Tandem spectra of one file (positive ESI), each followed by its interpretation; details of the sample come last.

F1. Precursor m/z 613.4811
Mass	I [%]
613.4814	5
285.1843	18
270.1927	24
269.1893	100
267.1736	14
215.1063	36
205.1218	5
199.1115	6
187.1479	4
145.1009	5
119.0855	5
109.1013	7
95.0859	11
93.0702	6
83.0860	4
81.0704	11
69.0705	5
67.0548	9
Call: By mass alone: 145.1009 C11H13+, 119.0855 C9H11+, 109.1013 C8H13+, 95.0859 C7H11+, 93.0702 C7H9+. It comes off at 3480 s.

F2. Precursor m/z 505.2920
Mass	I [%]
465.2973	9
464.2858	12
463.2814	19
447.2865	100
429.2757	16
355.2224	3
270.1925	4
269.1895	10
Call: Unassigned. It comes off at 3441 s.

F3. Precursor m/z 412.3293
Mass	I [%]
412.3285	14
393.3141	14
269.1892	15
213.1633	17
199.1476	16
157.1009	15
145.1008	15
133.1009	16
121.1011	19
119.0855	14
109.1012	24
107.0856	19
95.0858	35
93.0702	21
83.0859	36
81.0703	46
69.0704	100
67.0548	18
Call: By mass alone: 133.1009 C10H13+, 109.1012 C8H13+, 107.0856 C8H11+, 95.0858 C7H11+, 93.0702 C7H9+. It comes off at 3452 s.

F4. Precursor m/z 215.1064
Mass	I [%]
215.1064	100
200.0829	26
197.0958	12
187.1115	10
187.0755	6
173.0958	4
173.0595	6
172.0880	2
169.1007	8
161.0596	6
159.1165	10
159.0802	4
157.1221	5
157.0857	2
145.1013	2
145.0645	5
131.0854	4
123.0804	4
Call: By mass alone: 169.1007 C13H13+, 159.1165 C12H15+, 145.1013 C11H13+, 131.0854 C10H11+, 123.0804 C8H11O+. It comes off at 3456 s.

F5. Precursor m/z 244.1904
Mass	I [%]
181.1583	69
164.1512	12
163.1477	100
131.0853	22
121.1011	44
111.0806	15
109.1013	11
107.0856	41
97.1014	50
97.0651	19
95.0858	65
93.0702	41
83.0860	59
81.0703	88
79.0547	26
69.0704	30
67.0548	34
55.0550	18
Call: By mass alone: 111.0806 C7H11O+, 109.1013 C8H13+, 97.1014 C7H13+, 97.0651 C6H9O+, 95.0858 C7H11+. It comes off at 3435 s.

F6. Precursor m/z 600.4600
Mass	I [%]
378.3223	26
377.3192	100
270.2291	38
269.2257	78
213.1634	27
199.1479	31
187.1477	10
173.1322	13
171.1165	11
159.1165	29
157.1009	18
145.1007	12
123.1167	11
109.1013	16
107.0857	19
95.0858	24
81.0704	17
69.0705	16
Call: By mass alone: 159.1165 C12H15+, 157.1009 C12H13+, 109.1013 C8H13+, 107.0857 C8H11+, 95.0858 C7H11+. It comes off at 3429 s.

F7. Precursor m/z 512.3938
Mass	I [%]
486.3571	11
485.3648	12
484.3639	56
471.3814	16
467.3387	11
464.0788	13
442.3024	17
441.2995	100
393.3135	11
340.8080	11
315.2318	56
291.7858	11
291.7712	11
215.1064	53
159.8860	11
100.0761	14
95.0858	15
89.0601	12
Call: By mass alone: 95.0858 C7H11+. It comes off at 3421 s.

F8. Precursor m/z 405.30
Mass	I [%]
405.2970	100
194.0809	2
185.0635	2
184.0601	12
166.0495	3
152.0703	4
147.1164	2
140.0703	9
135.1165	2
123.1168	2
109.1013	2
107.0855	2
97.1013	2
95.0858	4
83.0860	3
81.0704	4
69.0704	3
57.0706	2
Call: By mass alone: 152.0703 C8H10NO2+, 140.0703 C7H10NO2+, 135.1165 C10H15+, 109.1013 C8H13+, 95.0858 C7H11+. It comes off at 3467 s.

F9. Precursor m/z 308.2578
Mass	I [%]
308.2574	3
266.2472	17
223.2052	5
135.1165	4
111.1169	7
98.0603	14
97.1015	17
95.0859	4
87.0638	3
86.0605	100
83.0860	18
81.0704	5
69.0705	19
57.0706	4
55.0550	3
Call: By mass alone: 111.1169 C8H15+, 98.0603 C5H8NO+, 97.1015 C7H13+. It comes off at 3428 s.

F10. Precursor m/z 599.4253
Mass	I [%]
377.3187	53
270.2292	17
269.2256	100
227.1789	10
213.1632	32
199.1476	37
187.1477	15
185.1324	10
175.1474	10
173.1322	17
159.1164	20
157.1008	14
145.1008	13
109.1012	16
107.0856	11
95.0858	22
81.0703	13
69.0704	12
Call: By mass alone: 173.1322 C13H17+, 159.1164 C12H15+, 157.1008 C12H13+, 109.1012 C8H13+, 95.0858 C7H11+. It comes off at 3423 s.

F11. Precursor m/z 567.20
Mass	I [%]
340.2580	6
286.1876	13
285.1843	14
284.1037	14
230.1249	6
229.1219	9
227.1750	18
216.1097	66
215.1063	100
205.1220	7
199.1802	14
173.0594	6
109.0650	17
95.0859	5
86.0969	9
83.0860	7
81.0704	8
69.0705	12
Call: By mass alone: 109.0650 C7H9O+, 95.0859 C7H11+. It comes off at 3460 s.

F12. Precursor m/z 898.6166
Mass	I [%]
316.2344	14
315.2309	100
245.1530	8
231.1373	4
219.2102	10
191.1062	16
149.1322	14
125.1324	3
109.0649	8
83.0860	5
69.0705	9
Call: By mass alone: 149.1322 C11H17+, 109.0649 C7H9O+. It comes off at 3418 s.

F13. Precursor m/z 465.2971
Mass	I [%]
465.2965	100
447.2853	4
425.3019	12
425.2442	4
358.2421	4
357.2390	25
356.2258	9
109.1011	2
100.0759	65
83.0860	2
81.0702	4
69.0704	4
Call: By mass alone: 100.0759 C5H10NO+, 81.0702 C6H9+. It comes off at 3465 s.

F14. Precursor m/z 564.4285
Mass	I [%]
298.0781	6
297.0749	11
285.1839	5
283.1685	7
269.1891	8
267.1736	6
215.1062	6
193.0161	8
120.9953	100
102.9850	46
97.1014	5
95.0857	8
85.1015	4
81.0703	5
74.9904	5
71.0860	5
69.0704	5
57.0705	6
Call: By mass alone: 97.1014 C7H13+, 95.0857 C7H11+. It comes off at 3408 s.

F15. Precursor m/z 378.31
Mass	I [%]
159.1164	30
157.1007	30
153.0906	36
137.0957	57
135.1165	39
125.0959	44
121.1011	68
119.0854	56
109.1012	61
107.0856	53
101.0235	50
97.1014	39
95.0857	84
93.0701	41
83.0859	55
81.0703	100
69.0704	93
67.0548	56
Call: By mass alone: 137.0957 C9H13O+, 119.0854 C9H11+, 109.1012 C8H13+, 107.0856 C8H11+, 95.0857 C7H11+. It comes off at 3461 s.

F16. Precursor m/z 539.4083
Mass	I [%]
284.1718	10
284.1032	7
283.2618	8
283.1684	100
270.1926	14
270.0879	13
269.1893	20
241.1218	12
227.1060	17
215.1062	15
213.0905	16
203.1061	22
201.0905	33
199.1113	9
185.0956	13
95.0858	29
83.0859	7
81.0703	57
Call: By mass alone: 95.0858 C7H11+. It comes off at 3483 s.

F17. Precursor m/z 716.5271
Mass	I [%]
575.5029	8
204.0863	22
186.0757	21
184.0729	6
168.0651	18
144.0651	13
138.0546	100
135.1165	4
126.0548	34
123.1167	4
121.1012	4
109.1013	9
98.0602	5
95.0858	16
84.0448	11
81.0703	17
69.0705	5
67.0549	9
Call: By mass alone: 168.0651 C8H10NO3+, 144.0651 C6H10NO3+, 138.0546 C7H8NO2+, 126.0548 C6H8NO2+, 95.0858 C7H11+. It comes off at 3464 s.

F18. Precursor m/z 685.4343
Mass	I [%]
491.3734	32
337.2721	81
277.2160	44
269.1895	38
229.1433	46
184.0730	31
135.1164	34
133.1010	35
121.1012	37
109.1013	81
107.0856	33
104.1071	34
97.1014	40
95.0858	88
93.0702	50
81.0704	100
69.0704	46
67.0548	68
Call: By mass alone: 133.1010 C10H13+, 109.1013 C8H13+, 97.1014 C7H13+, 95.0858 C7H11+, 93.0702 C7H9+. It comes off at 3467 s.

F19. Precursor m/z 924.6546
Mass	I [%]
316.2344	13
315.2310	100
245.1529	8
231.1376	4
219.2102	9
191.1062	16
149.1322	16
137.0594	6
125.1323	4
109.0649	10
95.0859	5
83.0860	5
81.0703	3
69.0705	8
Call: By mass alone: 149.1322 C11H17+, 137.0594 C8H9O2+, 109.0649 C7H9O+. It comes off at 3420 s.

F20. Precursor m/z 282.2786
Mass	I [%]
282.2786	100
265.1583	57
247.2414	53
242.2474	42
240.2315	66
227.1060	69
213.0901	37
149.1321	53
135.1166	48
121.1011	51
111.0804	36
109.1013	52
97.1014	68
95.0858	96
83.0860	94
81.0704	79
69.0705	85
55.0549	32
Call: By mass alone: 111.0804 C7H11O+, 109.1013 C8H13+, 97.1014 C7H13+, 95.0858 C7H11+. It comes off at 3432 s.

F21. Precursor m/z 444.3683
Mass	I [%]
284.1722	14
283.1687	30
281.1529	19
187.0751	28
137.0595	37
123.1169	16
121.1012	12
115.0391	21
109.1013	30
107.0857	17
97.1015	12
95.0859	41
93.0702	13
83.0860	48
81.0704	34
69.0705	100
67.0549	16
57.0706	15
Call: By mass alone: 137.0595 C8H9O2+, 115.0391 C5H7O3+, 109.1013 C8H13+, 107.0857 C8H11+, 95.0859 C7H11+. It comes off at 3454 s.

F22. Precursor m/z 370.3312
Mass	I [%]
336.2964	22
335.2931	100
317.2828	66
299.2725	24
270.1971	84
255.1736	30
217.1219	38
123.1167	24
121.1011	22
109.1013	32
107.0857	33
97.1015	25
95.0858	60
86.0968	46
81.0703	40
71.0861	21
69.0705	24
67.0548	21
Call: By mass alone: 123.1167 C9H15+, 109.1013 C8H13+, 107.0857 C8H11+, 97.1015 C7H13+, 95.0858 C7H11+. It comes off at 3451 s.

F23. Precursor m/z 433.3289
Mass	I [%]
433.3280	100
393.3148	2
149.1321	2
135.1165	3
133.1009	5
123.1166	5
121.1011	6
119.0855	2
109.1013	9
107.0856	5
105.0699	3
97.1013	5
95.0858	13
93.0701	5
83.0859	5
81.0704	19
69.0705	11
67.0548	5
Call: By mass alone: 123.1166 C9H15+, 109.1013 C8H13+, 107.0856 C8H11+, 97.1013 C7H13+, 95.0858 C7H11+. It comes off at 3453 s.

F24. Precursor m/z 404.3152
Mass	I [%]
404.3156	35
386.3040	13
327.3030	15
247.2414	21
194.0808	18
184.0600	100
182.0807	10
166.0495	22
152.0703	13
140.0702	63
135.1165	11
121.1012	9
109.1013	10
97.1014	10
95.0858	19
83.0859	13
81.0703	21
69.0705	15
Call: By mass alone: 152.0703 C8H10NO2+, 140.0702 C7H10NO2+, 135.1165 C10H15+, 109.1013 C8H13+, 95.0858 C7H11+. It comes off at 3462 s.

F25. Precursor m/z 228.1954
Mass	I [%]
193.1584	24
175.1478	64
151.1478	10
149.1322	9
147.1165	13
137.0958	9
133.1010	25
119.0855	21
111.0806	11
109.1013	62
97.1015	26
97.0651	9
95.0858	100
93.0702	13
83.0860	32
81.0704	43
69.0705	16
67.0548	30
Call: By mass alone: 151.1478 C11H19+, 111.0806 C7H11O+, 109.1013 C8H13+, 97.1015 C7H13+, 95.0858 C7H11+. It comes off at 3433 s.

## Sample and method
Sample origin: Aspergillus wentii
Instrument: Q Exactive
Project: FAC-MS A terreus
